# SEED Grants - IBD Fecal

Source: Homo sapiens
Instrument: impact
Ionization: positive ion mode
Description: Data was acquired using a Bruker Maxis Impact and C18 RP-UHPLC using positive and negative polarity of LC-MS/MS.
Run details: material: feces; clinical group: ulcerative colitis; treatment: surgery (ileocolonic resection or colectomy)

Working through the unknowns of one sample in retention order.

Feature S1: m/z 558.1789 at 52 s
• [363.126:100]
• [303.106:14]
• [337.082:14]
• [364.130:13]
• [558.177:11] <precursor>
• [514.120:9] <C19H25NNaO14+>
• [259.048:9]
• [360.115:5] <C11H22NO12+>
• [365.130:4]
• [298.090:4]
• [319.071:4]
• [196.061:4]
• [338.085:3]
• [277.063:3]
• [515.126:2]
• [540.176:2]
• [217.039:2]
• [241.043:2]
• [304.106:2]
• [154.051:2]
• [261.066:1]
Annotation: C22H33NNaO14+; most likely C22H33NO14 as [M+Na]+. No structure assigned. Another ion of the same compound would help confirm this. Estimated probability 0.74.

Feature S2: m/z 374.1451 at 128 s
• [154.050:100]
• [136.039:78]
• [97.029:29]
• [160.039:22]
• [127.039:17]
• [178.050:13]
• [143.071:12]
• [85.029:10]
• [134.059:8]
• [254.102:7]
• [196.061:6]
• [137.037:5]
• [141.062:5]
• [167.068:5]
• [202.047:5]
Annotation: By mass alone: 85.029 C4H5O2+.

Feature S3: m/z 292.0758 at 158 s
• [134.060:100] <C8H8NO+>
• [226.098:61] <C13H12N3O+>
• [198.021:40] <C8H8NO3S+>
• [184.088:35] <C11H10N3+>
• [94.053:27]
• [292.077:23] <precursor>
• [108.045:21] <C6H6NO+>
• [156.012:15] <C6H6NO2S+>
• [95.060:15] <C5H7N2+>
• [135.064:11]
• [162.066:11] <C8H8N3O+>
• [93.033:9] <C6H5O+>
• [185.073:9]
• [183.081:8]
• [227.103:8]
• [92.050:6] <C6H6N+>
• [150.053:6]
• [93.057:5]
Annotation: Likely CC(=O)Nc1ccc(S(=O)(=O)Nc2ccccn2)cc1 (C13H13N3O3S, [M+H]+). Estimated probability 0.81.
Structure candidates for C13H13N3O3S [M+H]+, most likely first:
  CC(=O)Nc1ccc(S(=O)(=O)Nc2ccccn2)cc1 (0.81)
  other (0.19)

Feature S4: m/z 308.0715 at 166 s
• [110.048:100]
• [242.093:74] <C13H12N3O2+>
• [134.060:69] <C8H8NO+>
• [198.023:36]
• [200.083:31]
• [108.046:18] <C6H6NO+>
• [308.071:16] <precursor>
• [136.076:10] <C8H10NO+>
• [82.053:9]
• [111.053:9]
• [243.098:9]
• [109.040:8] <C5H5N2O+>
• [201.068:6]
• [93.033:6] <C6H5O+>
• [162.068:5]
• [156.011:5] <C6H6NO2S+>
• [199.025:4]
• [173.001:3]
• [94.065:3]
• [199.074:3]
• [150.057:3]
• [135.066:3]
Annotation: [M+H]+ of C13H13N3O4S; best candidate, uncertain: N-[4-[(3-hydroxy-2-pyridinyl)sulfamoyl]phenyl]acetamide, CC(=O)Nc1ccc(S(=O)(=O)Nc2ncccc2O)cc1. Likely class: Benzene and substituted derivatives. Estimated probability 0.64.
Structure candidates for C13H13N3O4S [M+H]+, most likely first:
  N-[4-[(3-hydroxy-2-pyridinyl)sulfamoyl]phenyl]acetamide, CC(=O)Nc1ccc(S(=O)(=O)Nc2ncccc2O)cc1 (0.64)
  N-[4-[(5-hydroxy-2-pyridinyl)sulfamoyl]phenyl]acetamide, CC(=O)Nc1ccc(S(=O)(=O)Nc2ccc(O)cn2)cc1 (0.08)
  other (0.28)

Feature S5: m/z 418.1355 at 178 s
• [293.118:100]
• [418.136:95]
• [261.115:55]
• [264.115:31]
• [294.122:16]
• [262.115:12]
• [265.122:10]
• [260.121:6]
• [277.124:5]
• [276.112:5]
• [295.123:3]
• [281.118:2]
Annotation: Candidate ion formulas, none certain: C21H25ClN3O2S+ 0.44.

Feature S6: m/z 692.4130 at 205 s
• [133.087:100] <C6H13O3+>
• [675.387:58]
• [177.113:35] <C8H17O4+>
• [89.062:30]
• [676.381:28]
• [87.044:23] <C4H7O2+>
• [155.072:19]
• [692.411:15] <precursor>
• [199.099:14]
• [131.069:12] <C6H11O3+>
• [375.199:10] <C18H31O8+>
• [677.394:10]
• [134.089:9]
• [151.094:9]
Annotation: C30H62NO16+; most likely C30H58O16 as [M+NH4]+. No structure assigned. Estimated probability 0.89.
Structure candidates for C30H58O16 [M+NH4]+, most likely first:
  OCCOCCOCCOCCOCCOCCOC1COC2C(OCCOCCOCCOCCOCCOCCO)COC12 (in silico) (0.08)
  O=C(O)CCCCC(=O)OCCOCCOCCOCCOCCOCCOCCOCCOCCOCCOCCOCCO (0.04)
  O=C(CCCCC(=O)OCCOCCOCCOCCOCCOCCO)OCCOCCOCCOCCOCCOCCO (in silico) (0.03)
  other (0.85)

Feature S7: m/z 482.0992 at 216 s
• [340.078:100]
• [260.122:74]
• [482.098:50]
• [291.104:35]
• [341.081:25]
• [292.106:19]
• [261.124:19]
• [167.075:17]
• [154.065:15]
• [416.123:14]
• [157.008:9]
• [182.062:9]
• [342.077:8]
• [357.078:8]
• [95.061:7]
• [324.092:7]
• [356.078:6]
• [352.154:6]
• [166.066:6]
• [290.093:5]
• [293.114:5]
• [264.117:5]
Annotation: Ion formula C22H20N5O4S2+; adduct and structure open.

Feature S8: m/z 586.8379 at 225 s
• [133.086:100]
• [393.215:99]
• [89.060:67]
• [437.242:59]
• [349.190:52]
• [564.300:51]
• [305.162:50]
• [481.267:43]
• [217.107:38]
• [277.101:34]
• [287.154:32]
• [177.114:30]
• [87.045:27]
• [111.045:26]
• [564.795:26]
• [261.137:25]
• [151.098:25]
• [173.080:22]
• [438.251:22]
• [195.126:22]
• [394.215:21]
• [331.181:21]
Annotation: By mass alone: 89.060 C4H9O2+, 87.045 C4H7O2+.

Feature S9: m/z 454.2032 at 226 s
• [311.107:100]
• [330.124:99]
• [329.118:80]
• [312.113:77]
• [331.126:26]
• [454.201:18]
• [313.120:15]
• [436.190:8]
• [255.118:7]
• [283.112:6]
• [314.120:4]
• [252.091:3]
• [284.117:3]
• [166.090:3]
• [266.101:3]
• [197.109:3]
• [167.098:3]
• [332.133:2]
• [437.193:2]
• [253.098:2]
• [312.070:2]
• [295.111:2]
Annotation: Unassigned.

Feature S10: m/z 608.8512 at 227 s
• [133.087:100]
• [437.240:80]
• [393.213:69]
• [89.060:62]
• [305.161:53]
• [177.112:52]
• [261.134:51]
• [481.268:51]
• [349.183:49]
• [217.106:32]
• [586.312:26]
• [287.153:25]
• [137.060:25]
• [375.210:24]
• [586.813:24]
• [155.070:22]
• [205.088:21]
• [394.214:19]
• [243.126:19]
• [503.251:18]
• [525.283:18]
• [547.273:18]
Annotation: By mass alone: 89.060 C4H9O2+.

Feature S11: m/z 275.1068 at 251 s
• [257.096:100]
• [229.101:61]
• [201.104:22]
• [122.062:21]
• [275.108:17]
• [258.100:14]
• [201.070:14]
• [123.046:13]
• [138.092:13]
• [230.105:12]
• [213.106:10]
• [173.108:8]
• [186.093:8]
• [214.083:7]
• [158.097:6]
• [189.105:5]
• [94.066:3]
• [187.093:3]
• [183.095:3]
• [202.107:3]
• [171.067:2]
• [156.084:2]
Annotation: Candidate ion formulas, none certain: C11H19N2O4S+ 0.41. Mass differences fit H2O to 257.096, CH2O2 to 229.101. By mass alone: 158.097 C11H12N+, 138.092 C8H12NO+.

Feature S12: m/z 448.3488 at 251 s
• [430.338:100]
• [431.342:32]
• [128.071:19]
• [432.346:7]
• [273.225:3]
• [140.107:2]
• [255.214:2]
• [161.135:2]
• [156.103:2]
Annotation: Mass differences fit H2O to 430.338. By mass alone: 128.071 C6H10NO2+.

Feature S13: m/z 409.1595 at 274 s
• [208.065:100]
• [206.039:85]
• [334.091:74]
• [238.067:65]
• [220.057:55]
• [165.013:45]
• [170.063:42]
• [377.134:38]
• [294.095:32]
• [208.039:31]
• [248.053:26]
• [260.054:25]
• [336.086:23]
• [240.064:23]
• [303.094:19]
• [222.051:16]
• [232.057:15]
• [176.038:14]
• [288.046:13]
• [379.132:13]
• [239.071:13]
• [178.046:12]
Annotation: Mass differences fit CH4O to 377.134.

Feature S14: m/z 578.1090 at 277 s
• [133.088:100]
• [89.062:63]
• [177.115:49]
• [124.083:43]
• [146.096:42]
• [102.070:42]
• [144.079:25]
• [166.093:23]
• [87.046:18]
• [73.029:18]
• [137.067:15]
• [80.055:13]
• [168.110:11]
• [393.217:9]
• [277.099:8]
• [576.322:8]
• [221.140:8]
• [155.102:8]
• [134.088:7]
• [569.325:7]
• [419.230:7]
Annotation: By mass alone: 146.096 C10H12N+, 73.029 C3H5O2+.

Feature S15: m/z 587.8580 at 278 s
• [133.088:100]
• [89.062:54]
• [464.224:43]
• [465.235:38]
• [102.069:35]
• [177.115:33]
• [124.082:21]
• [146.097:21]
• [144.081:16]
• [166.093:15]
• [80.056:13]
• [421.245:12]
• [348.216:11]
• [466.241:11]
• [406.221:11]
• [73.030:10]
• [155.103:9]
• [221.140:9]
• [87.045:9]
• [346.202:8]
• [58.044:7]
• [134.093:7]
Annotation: By mass alone: 146.097 C10H12N+, 144.081 C10H10N+, 87.045 C4H7O2+.
